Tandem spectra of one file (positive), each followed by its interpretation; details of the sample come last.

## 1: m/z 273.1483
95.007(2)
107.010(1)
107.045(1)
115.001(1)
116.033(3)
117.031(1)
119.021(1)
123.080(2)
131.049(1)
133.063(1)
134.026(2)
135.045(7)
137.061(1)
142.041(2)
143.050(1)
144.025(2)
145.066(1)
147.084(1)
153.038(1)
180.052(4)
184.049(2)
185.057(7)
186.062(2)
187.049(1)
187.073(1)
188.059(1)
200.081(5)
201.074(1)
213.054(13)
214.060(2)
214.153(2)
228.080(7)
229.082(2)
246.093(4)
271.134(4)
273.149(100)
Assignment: By mass alone: 123.080 C8H11O+. No confident formula. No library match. RT 151 s.

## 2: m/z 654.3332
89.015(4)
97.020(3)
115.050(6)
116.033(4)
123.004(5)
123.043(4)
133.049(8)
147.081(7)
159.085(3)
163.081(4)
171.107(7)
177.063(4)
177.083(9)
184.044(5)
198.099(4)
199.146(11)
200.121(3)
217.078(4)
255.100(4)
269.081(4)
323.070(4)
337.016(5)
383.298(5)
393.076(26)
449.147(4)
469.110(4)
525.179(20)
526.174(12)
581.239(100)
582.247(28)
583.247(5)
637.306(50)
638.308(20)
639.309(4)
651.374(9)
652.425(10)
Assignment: Ion formula probably C33H54NO8P2+. The call may need more than this one scan. RT 235 s.

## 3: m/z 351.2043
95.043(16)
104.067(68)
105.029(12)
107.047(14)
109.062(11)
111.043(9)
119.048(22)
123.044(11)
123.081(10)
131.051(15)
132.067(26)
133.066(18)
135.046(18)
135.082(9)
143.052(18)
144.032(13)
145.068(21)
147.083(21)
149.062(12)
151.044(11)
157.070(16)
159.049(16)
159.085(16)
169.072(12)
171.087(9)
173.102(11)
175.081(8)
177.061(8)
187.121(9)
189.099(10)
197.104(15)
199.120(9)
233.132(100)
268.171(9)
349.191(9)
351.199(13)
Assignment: By mass alone: 169.072 C6H9N4O2+, 123.081 C8H11O+, 123.044 C7H7O2+. No confident formula. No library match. RT 178 s.

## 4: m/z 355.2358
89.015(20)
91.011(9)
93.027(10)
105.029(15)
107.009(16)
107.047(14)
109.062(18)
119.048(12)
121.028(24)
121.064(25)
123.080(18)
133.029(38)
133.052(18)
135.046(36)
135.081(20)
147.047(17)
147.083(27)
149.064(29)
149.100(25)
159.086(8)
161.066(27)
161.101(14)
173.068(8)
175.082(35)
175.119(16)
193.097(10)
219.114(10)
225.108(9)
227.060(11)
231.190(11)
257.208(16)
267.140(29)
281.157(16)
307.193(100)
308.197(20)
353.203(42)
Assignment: By mass alone: 135.081 C9H11O+. No confident formula. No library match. RT 185 s.

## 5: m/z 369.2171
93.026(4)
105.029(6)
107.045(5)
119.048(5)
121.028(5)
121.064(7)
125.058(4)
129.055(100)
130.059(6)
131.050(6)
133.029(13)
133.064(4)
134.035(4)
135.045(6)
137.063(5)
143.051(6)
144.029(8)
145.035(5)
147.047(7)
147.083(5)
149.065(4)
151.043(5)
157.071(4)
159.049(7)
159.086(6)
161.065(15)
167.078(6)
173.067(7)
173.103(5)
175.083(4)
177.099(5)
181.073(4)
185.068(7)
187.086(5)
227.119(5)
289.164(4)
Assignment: By mass alone: 144.029 C5H6NO4+, 129.055 C6H9O3+. No confident formula. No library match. RT 172 s.

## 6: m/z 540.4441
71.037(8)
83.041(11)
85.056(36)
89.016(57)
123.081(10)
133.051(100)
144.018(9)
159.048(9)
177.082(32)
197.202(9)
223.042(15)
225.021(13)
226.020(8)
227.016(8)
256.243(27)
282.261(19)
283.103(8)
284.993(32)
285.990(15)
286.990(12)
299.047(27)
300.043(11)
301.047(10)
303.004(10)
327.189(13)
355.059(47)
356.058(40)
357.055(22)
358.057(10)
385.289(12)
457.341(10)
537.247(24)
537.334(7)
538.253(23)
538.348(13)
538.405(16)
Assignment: By mass alone: 133.051 C6H5N4+. No confident formula. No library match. RT 238 s.

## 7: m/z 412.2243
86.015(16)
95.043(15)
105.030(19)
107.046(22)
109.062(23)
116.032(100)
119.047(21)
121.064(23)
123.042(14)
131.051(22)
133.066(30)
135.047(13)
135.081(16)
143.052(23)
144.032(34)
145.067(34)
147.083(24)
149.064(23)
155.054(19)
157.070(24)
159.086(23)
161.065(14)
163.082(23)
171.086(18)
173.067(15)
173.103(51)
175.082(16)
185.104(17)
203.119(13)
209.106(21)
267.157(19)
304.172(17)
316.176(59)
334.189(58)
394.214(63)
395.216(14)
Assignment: Mass differences fit H2O to 394.214. By mass alone: 173.103 C6H13N4O2+. No confident formula. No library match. RT 162 s.

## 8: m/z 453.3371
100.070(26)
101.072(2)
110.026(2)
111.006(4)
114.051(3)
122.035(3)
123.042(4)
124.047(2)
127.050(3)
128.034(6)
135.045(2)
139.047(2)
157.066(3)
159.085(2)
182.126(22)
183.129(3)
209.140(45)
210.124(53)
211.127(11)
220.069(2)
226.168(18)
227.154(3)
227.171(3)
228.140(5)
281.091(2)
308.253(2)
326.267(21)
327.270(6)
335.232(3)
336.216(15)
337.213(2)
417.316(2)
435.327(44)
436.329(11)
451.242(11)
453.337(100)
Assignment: Ion formula probably C30H45O3+. A better scan would help confirm this. RT 145 s.

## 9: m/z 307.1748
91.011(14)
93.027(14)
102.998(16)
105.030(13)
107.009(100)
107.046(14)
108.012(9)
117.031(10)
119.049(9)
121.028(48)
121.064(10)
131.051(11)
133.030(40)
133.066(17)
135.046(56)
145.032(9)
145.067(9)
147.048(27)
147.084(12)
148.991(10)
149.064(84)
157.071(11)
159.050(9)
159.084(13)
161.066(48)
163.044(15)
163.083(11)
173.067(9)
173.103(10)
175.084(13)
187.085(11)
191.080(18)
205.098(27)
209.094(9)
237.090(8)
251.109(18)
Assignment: By mass alone: 173.103 C6H13N4O2+. No confident formula. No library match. RT 181 s.

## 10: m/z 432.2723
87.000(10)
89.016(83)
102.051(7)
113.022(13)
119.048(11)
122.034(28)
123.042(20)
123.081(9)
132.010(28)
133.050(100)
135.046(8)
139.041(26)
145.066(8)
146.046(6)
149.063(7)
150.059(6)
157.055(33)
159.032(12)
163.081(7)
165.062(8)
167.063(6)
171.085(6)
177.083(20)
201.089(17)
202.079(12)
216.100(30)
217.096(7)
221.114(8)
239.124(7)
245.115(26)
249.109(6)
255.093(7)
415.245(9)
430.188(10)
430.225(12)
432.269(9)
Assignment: By mass alone: 146.046 C6H4N5+, 133.050 C6H5N4+, 123.081 C8H11O+. No confident formula. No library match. RT 143 s.

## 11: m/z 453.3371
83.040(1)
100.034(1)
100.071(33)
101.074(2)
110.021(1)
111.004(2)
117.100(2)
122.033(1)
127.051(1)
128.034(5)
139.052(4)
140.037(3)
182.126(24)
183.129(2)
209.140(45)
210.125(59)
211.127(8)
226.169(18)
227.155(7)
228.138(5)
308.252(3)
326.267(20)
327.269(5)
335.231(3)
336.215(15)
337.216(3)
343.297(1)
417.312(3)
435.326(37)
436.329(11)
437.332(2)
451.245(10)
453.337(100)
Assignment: Ion formula probably C30H45O3+. A better scan would help confirm this. RT 148 s.

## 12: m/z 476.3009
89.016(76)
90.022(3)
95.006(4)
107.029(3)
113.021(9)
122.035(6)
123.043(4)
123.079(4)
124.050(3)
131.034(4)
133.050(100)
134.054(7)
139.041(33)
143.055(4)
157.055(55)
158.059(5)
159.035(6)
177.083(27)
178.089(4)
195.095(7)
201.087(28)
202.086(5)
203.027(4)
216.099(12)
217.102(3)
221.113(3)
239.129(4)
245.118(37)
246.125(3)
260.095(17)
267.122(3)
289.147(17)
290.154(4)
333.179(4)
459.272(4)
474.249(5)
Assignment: Ion formula probably C27H42NO6+. A better scan would help confirm this. RT 144 s.

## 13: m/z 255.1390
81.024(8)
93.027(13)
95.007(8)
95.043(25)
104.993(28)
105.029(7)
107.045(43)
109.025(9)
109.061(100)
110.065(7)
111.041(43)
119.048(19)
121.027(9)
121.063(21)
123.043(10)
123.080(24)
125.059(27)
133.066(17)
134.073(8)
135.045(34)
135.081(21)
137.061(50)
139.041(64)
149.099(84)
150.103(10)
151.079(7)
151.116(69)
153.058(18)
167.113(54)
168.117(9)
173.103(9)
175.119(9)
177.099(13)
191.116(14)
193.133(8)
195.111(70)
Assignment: By mass alone: 125.059 C7H9O2+, 123.080 C8H11O+. No confident formula. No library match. RT 183 s.

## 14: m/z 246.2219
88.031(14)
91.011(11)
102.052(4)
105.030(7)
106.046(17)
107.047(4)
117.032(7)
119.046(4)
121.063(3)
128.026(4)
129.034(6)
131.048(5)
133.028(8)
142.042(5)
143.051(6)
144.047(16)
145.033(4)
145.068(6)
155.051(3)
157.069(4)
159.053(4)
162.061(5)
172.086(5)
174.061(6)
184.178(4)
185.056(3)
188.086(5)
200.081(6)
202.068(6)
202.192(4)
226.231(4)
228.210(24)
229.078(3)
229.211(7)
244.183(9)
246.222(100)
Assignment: Mass differences fit H2O to 228.210. No confident formula. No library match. RT 164 s.

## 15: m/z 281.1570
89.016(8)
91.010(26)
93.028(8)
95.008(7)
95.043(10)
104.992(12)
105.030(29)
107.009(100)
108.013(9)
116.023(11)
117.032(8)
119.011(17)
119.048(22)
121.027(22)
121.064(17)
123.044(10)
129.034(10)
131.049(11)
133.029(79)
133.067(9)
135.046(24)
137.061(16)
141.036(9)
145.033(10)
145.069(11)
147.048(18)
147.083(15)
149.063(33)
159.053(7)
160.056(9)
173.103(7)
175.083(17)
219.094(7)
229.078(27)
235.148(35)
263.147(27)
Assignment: Mass differences fit H2O to 263.147. By mass alone: 173.103 C6H13N4O2+, 123.044 C7H7O2+. No confident formula. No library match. RT 183 s.

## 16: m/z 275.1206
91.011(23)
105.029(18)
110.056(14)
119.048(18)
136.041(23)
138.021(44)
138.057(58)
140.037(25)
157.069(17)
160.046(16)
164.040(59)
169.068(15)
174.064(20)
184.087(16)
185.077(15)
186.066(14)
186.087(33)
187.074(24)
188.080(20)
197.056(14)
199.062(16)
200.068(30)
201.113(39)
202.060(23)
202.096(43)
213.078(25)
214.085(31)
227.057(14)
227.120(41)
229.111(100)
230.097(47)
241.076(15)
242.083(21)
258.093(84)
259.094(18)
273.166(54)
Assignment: Reads as metal adduct ion. RT 173 s.

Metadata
Organism or sample type: Pseudo-nitzschia multistriata
MS platform: impact HD
Preparation in this study: Cells dried and extracted with methanol; supernatants extracted by C18 solid phase extraction and eluted with methanol. UPLC Kinetex C18 column, Bruker Maxis Impact Q-TOF, ESI positive mode.
Material: culture supernatant (exometabolome)
Extract: methanol; C18 solid phase extraction
Title: Pseudo-nitzschia multistriata
